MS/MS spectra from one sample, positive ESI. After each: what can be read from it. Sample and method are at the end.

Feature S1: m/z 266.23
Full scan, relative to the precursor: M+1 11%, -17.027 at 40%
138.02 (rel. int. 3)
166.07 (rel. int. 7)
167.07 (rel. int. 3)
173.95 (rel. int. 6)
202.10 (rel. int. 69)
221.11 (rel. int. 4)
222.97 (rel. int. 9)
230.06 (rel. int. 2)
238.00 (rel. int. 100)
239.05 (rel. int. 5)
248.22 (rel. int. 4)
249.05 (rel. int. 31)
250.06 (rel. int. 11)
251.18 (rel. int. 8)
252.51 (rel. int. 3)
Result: Tentative composition C13H32NO4+. The call may need more than this one scan. Observed at 1640 s. CE 35.

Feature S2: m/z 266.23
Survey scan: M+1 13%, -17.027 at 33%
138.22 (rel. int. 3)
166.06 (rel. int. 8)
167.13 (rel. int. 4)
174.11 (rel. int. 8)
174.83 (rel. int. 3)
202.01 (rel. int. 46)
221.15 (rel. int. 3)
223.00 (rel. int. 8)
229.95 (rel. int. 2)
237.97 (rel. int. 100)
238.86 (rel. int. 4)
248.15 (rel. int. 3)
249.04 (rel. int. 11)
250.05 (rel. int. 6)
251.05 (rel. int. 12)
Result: Tentative composition C13H32NO4+. The call may need more than this one scan. Observed at 1642 s. CE 35.

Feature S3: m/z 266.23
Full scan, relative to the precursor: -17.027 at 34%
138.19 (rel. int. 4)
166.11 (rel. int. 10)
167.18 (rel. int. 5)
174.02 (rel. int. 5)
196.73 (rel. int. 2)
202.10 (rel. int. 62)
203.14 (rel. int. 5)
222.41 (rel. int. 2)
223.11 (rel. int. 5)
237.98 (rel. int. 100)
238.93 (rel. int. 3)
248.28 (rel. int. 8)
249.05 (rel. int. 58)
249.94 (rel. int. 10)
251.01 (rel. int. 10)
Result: Tentative composition C13H32NO4+. The call may need more than this one scan. Observed at 1644 s. CE 35.

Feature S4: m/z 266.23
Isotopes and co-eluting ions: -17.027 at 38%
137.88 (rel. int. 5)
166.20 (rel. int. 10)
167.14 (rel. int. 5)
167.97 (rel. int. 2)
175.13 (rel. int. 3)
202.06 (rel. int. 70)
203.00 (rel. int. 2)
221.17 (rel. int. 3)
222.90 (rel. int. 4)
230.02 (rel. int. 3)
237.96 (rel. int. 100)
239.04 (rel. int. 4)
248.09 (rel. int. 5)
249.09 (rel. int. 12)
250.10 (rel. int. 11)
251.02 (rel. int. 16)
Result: Tentative composition C13H32NO4+. The call may need more than this one scan. Observed at 1653 s. CE 35.

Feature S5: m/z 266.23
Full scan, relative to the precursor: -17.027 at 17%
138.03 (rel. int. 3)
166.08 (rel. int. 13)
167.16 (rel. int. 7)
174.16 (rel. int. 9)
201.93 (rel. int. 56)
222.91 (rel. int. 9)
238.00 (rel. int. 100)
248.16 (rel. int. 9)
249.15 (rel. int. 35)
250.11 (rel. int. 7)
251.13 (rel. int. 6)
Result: Tentative composition C13H32NO4+. The call may need more than this one scan. Observed at 1669 s. CE 35.

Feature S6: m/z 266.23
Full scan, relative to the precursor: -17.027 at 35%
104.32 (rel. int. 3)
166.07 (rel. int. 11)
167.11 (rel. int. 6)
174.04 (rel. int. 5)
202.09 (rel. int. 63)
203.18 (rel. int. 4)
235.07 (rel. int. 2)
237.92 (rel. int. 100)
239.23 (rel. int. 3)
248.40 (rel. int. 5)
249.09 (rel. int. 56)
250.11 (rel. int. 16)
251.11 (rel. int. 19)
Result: Tentative composition C13H32NO4+. The call may need more than this one scan. Observed at 1683 s. CE 35.

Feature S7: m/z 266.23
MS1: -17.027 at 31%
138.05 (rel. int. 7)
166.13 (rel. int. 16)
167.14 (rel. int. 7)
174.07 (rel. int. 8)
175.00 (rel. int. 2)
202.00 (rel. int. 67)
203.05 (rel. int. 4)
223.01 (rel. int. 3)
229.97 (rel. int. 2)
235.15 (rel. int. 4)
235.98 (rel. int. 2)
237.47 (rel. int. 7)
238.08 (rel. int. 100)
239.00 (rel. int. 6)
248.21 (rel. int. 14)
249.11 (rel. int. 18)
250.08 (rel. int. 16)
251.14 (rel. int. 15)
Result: Tentative composition C13H32NO4+. The call may need more than this one scan. Observed at 1687 s. CE 35.

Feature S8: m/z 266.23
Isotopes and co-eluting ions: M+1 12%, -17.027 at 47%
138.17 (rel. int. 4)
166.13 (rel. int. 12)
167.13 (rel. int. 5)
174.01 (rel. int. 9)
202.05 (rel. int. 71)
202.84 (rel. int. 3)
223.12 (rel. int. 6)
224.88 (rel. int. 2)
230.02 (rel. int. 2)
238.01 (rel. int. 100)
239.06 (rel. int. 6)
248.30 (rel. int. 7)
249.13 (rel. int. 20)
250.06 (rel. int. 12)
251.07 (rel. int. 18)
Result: Tentative composition C13H32NO4+. The call may need more than this one scan. Observed at 1689 s. CE 35.

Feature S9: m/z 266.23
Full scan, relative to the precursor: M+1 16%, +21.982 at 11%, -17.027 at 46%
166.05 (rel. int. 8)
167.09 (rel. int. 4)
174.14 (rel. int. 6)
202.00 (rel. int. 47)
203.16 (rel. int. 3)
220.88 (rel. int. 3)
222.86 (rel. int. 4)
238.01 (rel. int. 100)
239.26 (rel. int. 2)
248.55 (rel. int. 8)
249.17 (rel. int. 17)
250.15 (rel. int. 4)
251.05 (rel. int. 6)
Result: Tentative composition C13H32NO4+. The call may need more than this one scan. Observed at 1695 s. CE 35.

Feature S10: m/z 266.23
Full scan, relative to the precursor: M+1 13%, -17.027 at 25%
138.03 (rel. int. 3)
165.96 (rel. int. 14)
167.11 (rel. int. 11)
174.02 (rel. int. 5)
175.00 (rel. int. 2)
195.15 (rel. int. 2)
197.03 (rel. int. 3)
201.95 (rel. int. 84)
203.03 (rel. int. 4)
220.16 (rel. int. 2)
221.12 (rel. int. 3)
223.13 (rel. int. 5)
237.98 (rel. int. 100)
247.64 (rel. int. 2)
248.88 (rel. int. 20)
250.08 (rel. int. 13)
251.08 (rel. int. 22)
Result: Tentative composition C13H32NO4+. The call may need more than this one scan. Observed at 1712 s. CE 35.

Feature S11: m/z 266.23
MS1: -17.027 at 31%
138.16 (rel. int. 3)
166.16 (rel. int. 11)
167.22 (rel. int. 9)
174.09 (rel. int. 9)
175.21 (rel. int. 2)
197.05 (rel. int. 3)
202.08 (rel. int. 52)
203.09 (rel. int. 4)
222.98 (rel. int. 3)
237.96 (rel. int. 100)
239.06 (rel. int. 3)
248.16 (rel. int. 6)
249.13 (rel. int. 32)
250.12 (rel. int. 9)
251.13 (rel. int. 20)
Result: Tentative composition C13H32NO4+. The call may need more than this one scan. Observed at 1714 s. CE 35.

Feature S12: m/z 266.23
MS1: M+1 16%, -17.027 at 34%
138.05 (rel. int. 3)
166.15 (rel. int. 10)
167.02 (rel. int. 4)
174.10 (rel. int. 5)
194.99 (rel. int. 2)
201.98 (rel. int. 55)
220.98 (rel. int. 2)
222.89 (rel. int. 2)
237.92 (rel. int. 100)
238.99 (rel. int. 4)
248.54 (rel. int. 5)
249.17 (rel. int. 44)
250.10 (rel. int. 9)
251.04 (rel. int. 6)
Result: Tentative composition C13H32NO4+. The call may need more than this one scan. Observed at 1718 s. CE 35.

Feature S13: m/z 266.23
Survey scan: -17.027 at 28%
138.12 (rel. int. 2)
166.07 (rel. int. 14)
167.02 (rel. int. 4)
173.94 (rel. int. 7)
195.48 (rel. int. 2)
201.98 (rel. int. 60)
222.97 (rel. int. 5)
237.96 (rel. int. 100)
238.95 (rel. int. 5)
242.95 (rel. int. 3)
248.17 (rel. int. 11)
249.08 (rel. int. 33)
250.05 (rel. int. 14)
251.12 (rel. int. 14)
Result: Tentative composition C13H32NO4+. The call may need more than this one scan. Observed at 1729 s. CE 35.

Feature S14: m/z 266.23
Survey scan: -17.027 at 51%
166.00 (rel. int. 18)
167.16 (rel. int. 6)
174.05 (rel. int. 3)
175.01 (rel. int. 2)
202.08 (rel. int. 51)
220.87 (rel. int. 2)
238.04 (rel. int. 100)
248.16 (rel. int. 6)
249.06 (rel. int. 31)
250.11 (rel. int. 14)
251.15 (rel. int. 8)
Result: Tentative composition C13H32NO4+. The call may need more than this one scan. Observed at 1731 s. CE 35.

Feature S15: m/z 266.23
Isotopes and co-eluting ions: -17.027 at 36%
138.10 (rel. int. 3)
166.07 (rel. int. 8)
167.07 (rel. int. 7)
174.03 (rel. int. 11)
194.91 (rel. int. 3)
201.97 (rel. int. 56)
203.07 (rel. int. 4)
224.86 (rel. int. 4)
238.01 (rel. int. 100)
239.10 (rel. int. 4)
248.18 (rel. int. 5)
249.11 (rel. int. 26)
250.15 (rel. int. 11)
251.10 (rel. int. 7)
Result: Tentative composition C13H32NO4+. The call may need more than this one scan. Observed at 1733 s. CE 35.

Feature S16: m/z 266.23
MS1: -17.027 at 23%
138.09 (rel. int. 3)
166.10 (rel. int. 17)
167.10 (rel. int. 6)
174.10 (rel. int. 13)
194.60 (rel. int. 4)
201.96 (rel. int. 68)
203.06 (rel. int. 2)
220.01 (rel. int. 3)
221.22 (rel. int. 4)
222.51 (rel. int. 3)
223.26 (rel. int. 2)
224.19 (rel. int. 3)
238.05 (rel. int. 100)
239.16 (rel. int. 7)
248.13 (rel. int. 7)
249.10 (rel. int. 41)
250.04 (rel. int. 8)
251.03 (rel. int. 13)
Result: Tentative composition C13H32NO4+. The call may need more than this one scan. Observed at 1740 s. CE 35.

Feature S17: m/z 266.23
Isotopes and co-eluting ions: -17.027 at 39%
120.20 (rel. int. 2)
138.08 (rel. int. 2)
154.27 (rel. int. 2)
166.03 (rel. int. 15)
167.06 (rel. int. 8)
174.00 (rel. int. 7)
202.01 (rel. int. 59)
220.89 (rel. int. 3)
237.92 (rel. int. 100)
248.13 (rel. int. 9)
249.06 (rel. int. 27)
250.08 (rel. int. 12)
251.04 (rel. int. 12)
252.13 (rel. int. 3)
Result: Tentative composition C13H32NO4+. The call may need more than this one scan. Observed at 1745 s. CE 35.

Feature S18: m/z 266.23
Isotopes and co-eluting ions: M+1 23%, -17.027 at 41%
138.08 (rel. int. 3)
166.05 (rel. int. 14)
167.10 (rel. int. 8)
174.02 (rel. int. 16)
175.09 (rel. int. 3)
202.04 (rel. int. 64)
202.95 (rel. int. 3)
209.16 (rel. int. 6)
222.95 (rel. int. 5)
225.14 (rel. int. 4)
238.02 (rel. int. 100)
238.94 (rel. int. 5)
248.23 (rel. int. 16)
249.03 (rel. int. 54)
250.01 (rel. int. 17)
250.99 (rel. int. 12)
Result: Tentative composition C13H32NO4+. The call may need more than this one scan. Observed at 1747 s. CE 35.

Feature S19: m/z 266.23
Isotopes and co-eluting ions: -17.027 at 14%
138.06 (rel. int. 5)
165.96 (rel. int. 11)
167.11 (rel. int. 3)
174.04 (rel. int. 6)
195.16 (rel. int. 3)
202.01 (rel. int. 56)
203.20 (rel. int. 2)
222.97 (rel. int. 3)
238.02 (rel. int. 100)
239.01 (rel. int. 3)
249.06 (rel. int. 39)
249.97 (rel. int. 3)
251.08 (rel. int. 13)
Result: Tentative composition C13H32NO4+. The call may need more than this one scan. Observed at 1751 s. CE 35.

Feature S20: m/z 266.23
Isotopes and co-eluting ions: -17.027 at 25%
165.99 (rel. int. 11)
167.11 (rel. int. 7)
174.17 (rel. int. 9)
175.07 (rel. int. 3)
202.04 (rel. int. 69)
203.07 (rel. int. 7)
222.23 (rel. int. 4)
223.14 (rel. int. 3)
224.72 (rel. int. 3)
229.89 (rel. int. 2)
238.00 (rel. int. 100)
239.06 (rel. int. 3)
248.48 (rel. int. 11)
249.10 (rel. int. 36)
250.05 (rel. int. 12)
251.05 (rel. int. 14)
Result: Tentative composition C13H32NO4+. The call may need more than this one scan. Observed at 1762 s. CE 35.

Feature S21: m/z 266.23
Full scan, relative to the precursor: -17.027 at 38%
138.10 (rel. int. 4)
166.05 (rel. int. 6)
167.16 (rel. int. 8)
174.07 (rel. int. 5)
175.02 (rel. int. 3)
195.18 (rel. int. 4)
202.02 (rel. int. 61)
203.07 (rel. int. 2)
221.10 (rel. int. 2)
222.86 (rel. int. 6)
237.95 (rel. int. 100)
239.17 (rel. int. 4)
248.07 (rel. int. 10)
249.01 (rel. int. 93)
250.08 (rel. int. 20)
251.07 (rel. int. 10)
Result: Tentative composition C13H32NO4+. The call may need more than this one scan. Observed at 1768 s. CE 35.

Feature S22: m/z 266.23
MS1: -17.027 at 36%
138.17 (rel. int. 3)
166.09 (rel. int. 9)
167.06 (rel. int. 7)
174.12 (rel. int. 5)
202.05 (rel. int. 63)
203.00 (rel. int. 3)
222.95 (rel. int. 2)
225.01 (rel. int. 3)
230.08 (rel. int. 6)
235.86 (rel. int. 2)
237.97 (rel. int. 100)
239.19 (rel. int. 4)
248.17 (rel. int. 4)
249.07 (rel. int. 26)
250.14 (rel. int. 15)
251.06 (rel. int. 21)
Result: Tentative composition C13H32NO4+. The call may need more than this one scan. Observed at 1780 s. CE 35.

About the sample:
Study organism: Brassica oleracea var. capitata
Mass spectrometer: LTQ-FT (Thermo Fisher Scientific)
Run details: tissue: leaf; organism: Brassica oleracea var. capitata; cultivar: Satsukiou
Dataset: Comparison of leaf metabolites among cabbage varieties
